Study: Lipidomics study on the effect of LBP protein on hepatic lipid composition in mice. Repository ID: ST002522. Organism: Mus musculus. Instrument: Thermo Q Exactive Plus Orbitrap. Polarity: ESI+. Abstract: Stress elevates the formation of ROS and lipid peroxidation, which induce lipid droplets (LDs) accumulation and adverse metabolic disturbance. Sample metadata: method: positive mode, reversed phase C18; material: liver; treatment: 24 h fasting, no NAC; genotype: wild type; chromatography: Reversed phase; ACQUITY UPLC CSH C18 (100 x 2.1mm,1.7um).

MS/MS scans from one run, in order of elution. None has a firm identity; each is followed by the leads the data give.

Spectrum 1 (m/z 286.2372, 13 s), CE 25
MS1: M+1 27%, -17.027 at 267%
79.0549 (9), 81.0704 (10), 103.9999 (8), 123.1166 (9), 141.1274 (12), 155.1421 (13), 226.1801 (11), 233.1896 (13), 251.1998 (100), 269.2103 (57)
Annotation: Ion formula C16H32NO3+; adduct and structure open. A better scan would help confirm this.

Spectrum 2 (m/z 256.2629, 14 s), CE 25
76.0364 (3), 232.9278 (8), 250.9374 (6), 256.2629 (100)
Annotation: Ion formula probably C16H34NO+.

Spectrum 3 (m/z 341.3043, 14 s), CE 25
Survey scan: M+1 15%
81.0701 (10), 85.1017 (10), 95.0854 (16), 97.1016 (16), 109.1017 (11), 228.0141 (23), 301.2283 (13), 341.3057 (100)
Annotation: Ion formula C21H41O3+; adduct and structure open. Possibly formed in the source. (p = 1.00).
Peak formulas, by exact mass: 81.0701: C6H9+ | 85.1017: C6H13+ | 95.0854: C7H11+ | 97.1016: C7H13+ | 109.1017: C8H13+ | 341.3057: precursor

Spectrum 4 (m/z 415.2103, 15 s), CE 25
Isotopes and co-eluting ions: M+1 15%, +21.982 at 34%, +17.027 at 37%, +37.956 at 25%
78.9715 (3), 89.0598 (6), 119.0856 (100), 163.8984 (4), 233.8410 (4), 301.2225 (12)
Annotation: Ion formula probably C24H31O6+. (p = 0.71).
Peak formulas, by exact mass: 119.0856: C9H11+
Candidates, with the chance of each: Schizandrin, COc1cc2c(c(OC)c1OC)-c1c(cc(OC)c(OC)c1OC)CC(C)(O)C(C)C2 as [M+H-H2O]+: 0.46 | Dimethyldibenzylidene sorbitol, Cc1ccc(C2OC3COC(c4ccc(C)c(C)c4)OC3C(C(O)CO)O2)cc1C as [M+H]+: 0.05 | other: 0.49

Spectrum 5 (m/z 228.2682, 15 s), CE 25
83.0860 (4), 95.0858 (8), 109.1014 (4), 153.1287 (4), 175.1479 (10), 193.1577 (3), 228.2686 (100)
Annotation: Ion formula probably C15H34N+. The spectrum may be mixed.

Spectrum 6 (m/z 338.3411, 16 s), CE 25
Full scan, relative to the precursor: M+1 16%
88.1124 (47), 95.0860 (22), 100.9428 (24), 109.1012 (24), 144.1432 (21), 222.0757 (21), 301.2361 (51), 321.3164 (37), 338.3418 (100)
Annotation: Ion formula C22H44NO+; adduct and structure open. (p = 0.96).
Peak formulas, by exact mass: 88.1124: C5H14N+ | 95.0860: C7H11+ | 109.1012: C8H13+ | 321.3164: C22H41O+ (loss of NH3) | 338.3418: precursor

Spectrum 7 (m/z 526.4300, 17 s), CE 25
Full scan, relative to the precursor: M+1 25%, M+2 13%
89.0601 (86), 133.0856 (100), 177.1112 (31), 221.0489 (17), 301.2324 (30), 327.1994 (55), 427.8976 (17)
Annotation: Likely formula C27H56O8 ([M+NH4]+, ion C27H60NO8+). A better scan would help confirm this. (p = 0.87).
Candidates for C27H56O8 [M+NH4]+, with the chance of each: CCCCCCCCCCCCCOCCOCCOCCOCCOCCOCCOCCO: 0.17 | CC(C)CCCCCCCCCCOCCOCCOCCOCCOCCOCCOCCO: 0.03 | CCCCCCCCCCCC(C)OCCOCCOCCOCCOCCOCCOCCO (in silico): 0.03 | other: 0.77

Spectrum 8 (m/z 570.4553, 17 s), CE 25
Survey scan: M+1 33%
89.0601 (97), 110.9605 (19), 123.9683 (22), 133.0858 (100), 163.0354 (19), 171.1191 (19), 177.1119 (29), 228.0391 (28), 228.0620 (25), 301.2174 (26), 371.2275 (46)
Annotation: Likely formula C29H60O9 ([M+NH4]+, ion C29H64NO9+). Likely class: Organooxygen compounds. (p = 0.89).
Peak formulas, by exact mass: 89.0601: C4H9O2+ | 133.0858: C6H13O3+ | 177.1119: C8H17O4+ | 301.2174: C20H29O2+ | 371.2275: C16H35O9+
Candidates for C29H60O9 [M+NH4]+, with the chance of each: CCCCCCCCCCCC(C)OCCOCCOCCOCCOCCOCCOCCOCCO: 0.26 | CCCCCCCCCCCCCOCCOCCOCCOCCOCCOCCOCCOCCO: 0.14 | CCCCCCCCCCC(CC)OCCOCCOCCOCCOCCOCCOCCOCCO (in silico): 0.04 | CCCCCCC(CCCCCC)OCCOCCOCCOCCOCCOCCOCCOCCO (in silico): 0.03 | other: 0.53

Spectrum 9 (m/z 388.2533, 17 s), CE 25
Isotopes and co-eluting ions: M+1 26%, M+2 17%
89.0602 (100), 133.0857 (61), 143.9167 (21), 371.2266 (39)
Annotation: Tentatively Octaethylene glycol, OCCOCCOCCOCCOCCOCCOCCOCCO (C16H34O9, [M+NH4]+). Likely class: Organooxygen compounds. (p = 0.53).
Peak formulas, by exact mass: 89.0602: C4H9O2+ | 133.0857: C6H13O3+ | 371.2266: C16H35O9+ (loss of NH3)
Candidates for C16H34O9 [M+NH4]+, with the chance of each: Octaethylene glycol, OCCOCCOCCOCCOCCOCCOCCOCCO: 0.53 | other: 0.47

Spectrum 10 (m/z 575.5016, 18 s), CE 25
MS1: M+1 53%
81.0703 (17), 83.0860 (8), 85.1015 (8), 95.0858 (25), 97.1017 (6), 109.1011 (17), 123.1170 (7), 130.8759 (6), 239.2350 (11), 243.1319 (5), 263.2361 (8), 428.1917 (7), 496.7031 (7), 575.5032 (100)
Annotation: Ion formula probably C37H67O4+.
Peak formulas, by exact mass: 81.0703: C6H9+ | 83.0860: C6H11+ | 85.1015: C6H13+ | 95.0858: C7H11+ | 97.1017: C7H13+ | 109.1011: C8H13+ | 123.1170: C9H15+ | 575.5032: precursor

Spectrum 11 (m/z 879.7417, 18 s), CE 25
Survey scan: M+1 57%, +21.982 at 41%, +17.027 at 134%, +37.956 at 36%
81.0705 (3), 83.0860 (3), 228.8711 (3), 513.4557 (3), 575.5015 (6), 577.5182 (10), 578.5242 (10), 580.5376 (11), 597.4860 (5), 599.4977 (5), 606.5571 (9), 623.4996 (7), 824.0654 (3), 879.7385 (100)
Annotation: Low-mass fragments fit 83.0860 C6H11+, 81.0705 C6H9+. No formula scored well. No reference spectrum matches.

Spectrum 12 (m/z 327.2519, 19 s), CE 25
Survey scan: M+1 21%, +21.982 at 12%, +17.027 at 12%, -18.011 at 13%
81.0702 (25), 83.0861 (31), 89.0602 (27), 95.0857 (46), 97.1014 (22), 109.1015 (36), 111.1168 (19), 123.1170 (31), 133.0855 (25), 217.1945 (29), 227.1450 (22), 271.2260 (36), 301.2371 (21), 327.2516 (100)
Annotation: Low-mass fragments fit 123.1170 C9H15+, 111.1168 C8H15+, 109.1015 C8H13+, 97.1014 C7H13+, 95.0857 C7H11+, 89.0602 C4H9O2+, 83.0861 C6H11+, 81.0702 C6H9+. Possible markers: 89.0602 (polyethylene glycol unit). No formula scored well. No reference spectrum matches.

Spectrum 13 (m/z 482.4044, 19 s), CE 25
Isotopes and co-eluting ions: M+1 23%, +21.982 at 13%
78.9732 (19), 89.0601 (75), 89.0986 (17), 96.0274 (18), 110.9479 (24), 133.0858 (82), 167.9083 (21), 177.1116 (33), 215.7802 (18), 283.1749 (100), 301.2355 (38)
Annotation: Likely formula C25H52O7 ([M+NH4]+, ion C25H56NO7+). Likely class: Organooxygen compounds. A better scan would help confirm this. (p = 0.87).
Peak formulas, by exact mass: 283.1749: C12H27O7+
Candidates for C25H52O7 [M+NH4]+, with the chance of each: CCCCCCCCCCCCCOCCOCCOCCOCCOCCOCCO: 0.25 | CCCCCCCCCCCC(C)OCCOCCOCCOCCOCCOCCO (in silico): 0.05 | other: 0.70

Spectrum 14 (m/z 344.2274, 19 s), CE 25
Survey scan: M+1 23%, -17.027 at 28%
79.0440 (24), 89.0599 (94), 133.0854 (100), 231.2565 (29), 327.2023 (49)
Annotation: Tentatively heptaethylene glycol, OCCOCCOCCOCCOCCOCCOCCO (C14H30O8, [M+NH4]+). A better scan would help confirm this. (p = 0.58).
Peak formulas, by exact mass: 89.0599: C4H9O2+ | 133.0854: C6H13O3+ | 327.2023: C14H31O8+ (loss of NH3)
Candidates for C14H30O8 [M+NH4]+, with the chance of each: heptaethylene glycol, OCCOCCOCCOCCOCCOCCOCCO: 0.58 | other: 0.42

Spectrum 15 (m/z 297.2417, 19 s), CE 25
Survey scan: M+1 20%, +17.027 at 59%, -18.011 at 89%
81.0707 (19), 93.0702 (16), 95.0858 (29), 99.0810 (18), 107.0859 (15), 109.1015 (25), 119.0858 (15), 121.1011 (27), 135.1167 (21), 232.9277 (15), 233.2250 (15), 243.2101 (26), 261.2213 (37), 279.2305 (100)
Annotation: Ion formula C18H33O3+; adduct and structure open. (p = 1.00).
Peak formulas, by exact mass: 81.0707: C6H9+ | 93.0702: C7H9+ | 95.0858: C7H11+ | 99.0810: C6H11O+ | 107.0859: C8H11+ | 109.1015: C8H13+ | 119.0858: C9H11+ | 121.1011: C9H13+ | 135.1167: C10H15+ | 261.2213: C18H29O+ (loss of 2 H2O)

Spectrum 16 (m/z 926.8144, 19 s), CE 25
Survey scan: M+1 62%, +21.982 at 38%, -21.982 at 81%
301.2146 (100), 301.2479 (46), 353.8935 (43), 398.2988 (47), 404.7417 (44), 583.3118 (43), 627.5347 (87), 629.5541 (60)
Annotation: Ion formula probably C59H108NO6+.

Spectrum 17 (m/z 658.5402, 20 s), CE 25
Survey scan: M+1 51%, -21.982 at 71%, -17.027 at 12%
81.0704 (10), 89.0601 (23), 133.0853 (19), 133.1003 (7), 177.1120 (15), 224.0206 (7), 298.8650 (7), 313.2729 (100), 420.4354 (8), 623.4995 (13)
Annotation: Ion formula C41H72NO5+; adduct and structure open.

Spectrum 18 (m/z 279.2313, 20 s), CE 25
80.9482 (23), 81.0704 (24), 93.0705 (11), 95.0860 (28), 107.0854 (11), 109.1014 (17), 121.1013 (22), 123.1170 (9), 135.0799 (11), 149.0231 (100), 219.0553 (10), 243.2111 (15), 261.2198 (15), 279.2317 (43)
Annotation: Ion formula C18H31O2+; adduct and structure open. Likely class: Fatty Acyls. (p = 1.00) The spectrum may be mixed.
Peak formulas, by exact mass: 81.0704: C6H9+ | 93.0705: C7H9+ | 95.0860: C7H11+ | 107.0854: C8H11+ | 109.1014: C8H13+ | 121.1013: C9H13+ | 123.1170: C9H15+ | 135.0799: C9H11O+ | 243.2111: C18H27+ (loss of 2 H2O) | 279.2317: precursor

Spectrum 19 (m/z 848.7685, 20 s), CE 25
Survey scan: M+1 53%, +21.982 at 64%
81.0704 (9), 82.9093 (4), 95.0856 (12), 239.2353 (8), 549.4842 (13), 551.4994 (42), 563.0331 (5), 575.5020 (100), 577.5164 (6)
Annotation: Ion formula probably C53H102NO6+.
Peak formulas, by exact mass: 81.0704: C6H9+ | 95.0856: C7H11+ | 575.5020: C37H67O4+

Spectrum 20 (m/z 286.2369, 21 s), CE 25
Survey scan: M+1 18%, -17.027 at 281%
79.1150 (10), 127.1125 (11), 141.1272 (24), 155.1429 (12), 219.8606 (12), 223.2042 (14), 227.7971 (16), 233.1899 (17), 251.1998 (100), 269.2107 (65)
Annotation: Ion formula C16H32NO3+; adduct and structure open. A better scan would help confirm this.

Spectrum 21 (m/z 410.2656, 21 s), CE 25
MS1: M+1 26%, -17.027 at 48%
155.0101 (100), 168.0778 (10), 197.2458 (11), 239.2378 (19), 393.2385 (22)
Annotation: [M+NH4]+ of C19H37O6P; a weak lead is CPA(16:0/0:0), CCCCCCCCCCCCCCCC(=O)OCC1COP(=O)(O)O1 or something close to it. A better scan would help confirm this. (p = 0.55).
Peak formulas, by exact mass: 155.0101: C3H8O5P+ | 168.0778: C5H15NO3P+ | 239.2378: C16H31O+
Candidates for C19H37O6P [M+NH4]+, with the chance of each: CPA(16:0/0:0), CCCCCCCCCCCCCCCC(=O)OCC1COP(=O)(O)O1: 0.55 | other: 0.45

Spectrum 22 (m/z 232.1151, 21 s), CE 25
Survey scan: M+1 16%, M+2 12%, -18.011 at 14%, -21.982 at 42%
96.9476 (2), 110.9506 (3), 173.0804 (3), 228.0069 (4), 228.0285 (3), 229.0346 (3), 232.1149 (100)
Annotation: Ion formula C8H19NNaO5+; adduct and structure open. Another ion of the same compound would help confirm this.

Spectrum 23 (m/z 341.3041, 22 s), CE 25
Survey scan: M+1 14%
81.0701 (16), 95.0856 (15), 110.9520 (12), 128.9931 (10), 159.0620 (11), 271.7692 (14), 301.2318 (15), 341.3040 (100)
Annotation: Ion formula probably C21H41O3+. Possibly formed in the source.

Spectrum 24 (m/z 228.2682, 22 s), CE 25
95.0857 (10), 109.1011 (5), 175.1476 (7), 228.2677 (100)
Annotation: Ion formula probably C15H34N+. The spectrum may be mixed.

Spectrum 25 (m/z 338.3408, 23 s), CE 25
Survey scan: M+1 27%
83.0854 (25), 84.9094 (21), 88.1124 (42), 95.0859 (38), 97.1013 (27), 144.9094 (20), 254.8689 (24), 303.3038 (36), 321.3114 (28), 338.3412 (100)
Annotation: A weak lead: FA 22:1 amide, C22H43NO, [M+H]+. (p = 0.51).
Peak formulas, by exact mass: 83.0854: C6H11+ | 88.1124: C5H14N+ | 95.0859: C7H11+ | 97.1013: C7H13+ | 338.3412: precursor

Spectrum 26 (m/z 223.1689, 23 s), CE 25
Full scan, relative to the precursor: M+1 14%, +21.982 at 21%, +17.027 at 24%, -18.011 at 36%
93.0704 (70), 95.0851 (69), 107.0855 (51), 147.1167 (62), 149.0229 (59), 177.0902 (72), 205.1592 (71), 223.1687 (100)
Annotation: Ion formula C14H23O2+; adduct and structure open. (p = 0.96).
Peak formulas, by exact mass: 93.0704: C7H9+ | 95.0851: C7H11+ | 107.0855: C8H11+ | 147.1167: C11H15+ (loss of C3H8O2) | 205.1592: C14H21O+ (loss of H2O) | 223.1687: precursor
Candidates for C14H22O2 [M+H]+, with the chance of each: 2-hydroxy-8-methyltricyclo[7.3.1.02,7]tridecan-13-one, CC1C2CCCC(C2=O)C2(O)CCCCC12: 0.16 | CC(=O)C=C(C)C12OC1(C)CCCC2(C)C: 0.09 | CC(=O)C1CCC2(C)CCC(=O)C(C)C2C1: 0.05 | other: 0.70

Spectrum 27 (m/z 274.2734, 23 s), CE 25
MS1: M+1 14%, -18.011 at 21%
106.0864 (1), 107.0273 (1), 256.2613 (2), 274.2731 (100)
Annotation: Ion formula C16H36NO2+; adduct and structure open.

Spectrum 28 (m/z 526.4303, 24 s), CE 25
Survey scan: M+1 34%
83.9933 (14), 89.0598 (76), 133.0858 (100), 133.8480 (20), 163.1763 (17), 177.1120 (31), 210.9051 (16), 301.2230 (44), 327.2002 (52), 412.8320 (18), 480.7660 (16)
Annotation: Likely formula C27H56O8 ([M+NH4]+, ion C27H60NO8+). A better scan would help confirm this. (p = 0.87).
Candidates for C27H56O8 [M+NH4]+, with the chance of each: CCCCCCCCCCCCCOCCOCCOCCOCCOCCOCCOCCO: 0.17 | CC(C)CCCCCCCCCCOCCOCCOCCOCCOCCOCCOCCO: 0.03 | CCCCCCCCCCCC(C)OCCOCCOCCOCCOCCOCCOCCO (in silico): 0.03 | other: 0.77

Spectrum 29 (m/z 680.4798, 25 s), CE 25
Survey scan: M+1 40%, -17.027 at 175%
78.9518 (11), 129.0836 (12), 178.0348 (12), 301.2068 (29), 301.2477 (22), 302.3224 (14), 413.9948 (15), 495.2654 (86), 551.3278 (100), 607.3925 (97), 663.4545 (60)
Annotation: Likely Tris(2,4-di-tert-butylphenyl)phosphate, CC(C)(C)c1ccc(OP(=O)(Oc2ccc(C(C)(C)C)cc2C(C)(C)C)Oc2ccc(C(C)(C)C)cc2C(C)(C)C)c(C(C)(C)C)c1 or a close isomer (C42H63O4P, [M+NH4]+). Likely class: Organic phosphoric acids and derivatives. (p = 0.74).
Peak formulas, by exact mass: 495.2654: C30H40O4P+ | 551.3278: C34H48O4P+ | 607.3925: C38H56O4P+ (loss of C4H11N) | 663.4545: C42H64O4P+ (loss of NH3)
Candidates for C42H63O4P [M+NH4]+, with the chance of each: Tris(2,4-di-tert-butylphenyl)phosphate, CC(C)(C)c1ccc(OP(=O)(Oc2ccc(C(C)(C)C)cc2C(C)(C)C)Oc2ccc(C(C)(C)C)cc2C(C)(C)C)c(C(C)(C)C)c1: 0.35 | tris(3,5-ditert-butylphenyl) phosphate, CC(C)(C)c1cc(OP(=O)(Oc2cc(C(C)(C)C)cc(C(C)(C)C)c2)Oc2cc(C(C)(C)C)cc(C(C)(C)C)c2)cc(C(C)(C)C)c1: 0.04 | other: 0.61
